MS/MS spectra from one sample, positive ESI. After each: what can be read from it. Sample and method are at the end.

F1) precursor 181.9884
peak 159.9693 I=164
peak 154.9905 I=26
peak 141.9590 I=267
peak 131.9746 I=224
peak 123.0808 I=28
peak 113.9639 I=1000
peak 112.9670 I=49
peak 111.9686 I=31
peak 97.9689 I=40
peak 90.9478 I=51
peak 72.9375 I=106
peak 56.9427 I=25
Likely inorganic or metal-containing ion. (p = 0.80). It comes off at 1.9 min.

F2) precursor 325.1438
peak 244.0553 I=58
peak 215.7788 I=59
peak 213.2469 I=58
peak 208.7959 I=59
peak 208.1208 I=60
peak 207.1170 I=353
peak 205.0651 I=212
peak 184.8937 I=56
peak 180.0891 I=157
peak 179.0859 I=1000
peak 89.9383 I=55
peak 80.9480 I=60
Ion C20H21O4+, likely [M+H]+ of C20H20O4; structure open. This scan alone may not settle the call. (p = 0.87). It comes off at 5.5 min.
Fragment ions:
207.1170 C16H15+
205.0651 C15H9O+
179.0859 C14H11+

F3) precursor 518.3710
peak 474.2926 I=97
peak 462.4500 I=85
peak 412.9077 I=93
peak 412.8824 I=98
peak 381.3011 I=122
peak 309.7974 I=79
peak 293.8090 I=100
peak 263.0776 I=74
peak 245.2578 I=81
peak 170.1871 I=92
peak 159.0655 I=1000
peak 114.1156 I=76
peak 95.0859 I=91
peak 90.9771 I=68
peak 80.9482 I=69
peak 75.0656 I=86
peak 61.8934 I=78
Ion C27H52NO8+, likely [M+NH4]+ of C27H48O8; structure open. This scan alone may not settle the call. (p = 0.71). It comes off at 7.1 min.
Fragment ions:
381.3011 C23H41O4+
263.0776 C10H15O8+
159.0655 C7H11O4+
95.0859 C7H11+
Chance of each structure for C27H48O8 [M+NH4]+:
0.18 2,3-diacetyloxypropyl 12-acetyloxyoctadecanoate, CCCCCCC(CCCCCCCCCCC(=O)OCC(COC(C)=O)OC(C)=O)OC(C)=O
0.06 1,3-diacetyloxypropan-2-yl 10-acetyloxyoctadecanoate, CCCCCCCCC(CCCCCCCCC(=O)OC(COC(C)=O)COC(C)=O)OC(C)=O
0.05 CCCCCCCC(CCCCCCCCCC(=O)OCC(COC(C)=O)OC(C)=O)OC(C)=O
0.05 2,3-diacetyloxypropyl 10-acetyloxyoctadecanoate, CCCCCCCCC(CCCCCCCCC(=O)OCC(COC(C)=O)OC(C)=O)OC(C)=O
0.04 2,3-diacetyloxypropyl 9-acetyloxyoctadecanoate, CCCCCCCCCC(CCCCCCCC(=O)OCC(COC(C)=O)OC(C)=O)OC(C)=O
0.62 something else

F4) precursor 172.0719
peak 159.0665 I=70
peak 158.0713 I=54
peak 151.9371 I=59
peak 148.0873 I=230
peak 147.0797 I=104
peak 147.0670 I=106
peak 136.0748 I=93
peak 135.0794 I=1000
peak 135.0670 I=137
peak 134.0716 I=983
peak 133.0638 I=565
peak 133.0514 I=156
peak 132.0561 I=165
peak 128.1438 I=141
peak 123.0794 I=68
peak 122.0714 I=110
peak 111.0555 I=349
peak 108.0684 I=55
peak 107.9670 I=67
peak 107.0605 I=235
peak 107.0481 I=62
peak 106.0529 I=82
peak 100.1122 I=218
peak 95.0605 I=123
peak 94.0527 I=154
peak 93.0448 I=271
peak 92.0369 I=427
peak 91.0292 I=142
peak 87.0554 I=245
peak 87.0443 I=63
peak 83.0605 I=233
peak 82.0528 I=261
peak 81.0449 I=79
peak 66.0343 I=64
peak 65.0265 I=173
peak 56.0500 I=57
Ion C6H10N3O3+, likely [M+H]+ of C6H9N3O3; structure open. Some main peaks are unassigned, so the spectrum may be mixed. It comes off at 7.4 min.

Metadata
MS platform: Q Exactive
Study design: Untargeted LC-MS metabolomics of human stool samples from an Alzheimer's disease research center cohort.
Run type: blank
Title: U19 Stanford ADRC Samples
Keywords: metabolomics, stool samples
